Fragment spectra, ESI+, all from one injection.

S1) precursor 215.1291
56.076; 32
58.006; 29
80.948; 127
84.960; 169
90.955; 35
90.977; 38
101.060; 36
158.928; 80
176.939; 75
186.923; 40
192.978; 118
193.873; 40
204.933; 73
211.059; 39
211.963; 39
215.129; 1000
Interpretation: Reads as inorganic or metal-containing ion. A better scan would help confirm this. Observed at 40 s.

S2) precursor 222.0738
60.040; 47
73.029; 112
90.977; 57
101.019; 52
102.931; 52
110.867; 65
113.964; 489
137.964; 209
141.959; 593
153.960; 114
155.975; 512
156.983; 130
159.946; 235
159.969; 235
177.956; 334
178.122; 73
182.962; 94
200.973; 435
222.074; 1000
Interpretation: Reads as inorganic or metal-containing ion. Observed at 41 s.

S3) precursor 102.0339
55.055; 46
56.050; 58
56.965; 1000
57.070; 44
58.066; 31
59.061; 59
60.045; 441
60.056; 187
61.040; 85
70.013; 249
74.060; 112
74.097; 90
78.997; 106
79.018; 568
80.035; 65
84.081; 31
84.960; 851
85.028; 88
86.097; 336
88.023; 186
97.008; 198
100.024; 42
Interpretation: Ion formula probably C7H4N+. This ion alone may not settle the call. Some main peaks are unassigned, so the spectrum may be mixed. Observed at 41 s.

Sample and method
Acquired on: Q Exactive
Preparation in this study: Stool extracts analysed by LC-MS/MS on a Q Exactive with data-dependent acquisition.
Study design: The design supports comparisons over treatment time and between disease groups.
Run type: pooled QC
Dataset: Untargeted Metabolomics Samples UCSD
Tags: untargeted metabolomics, LCMS
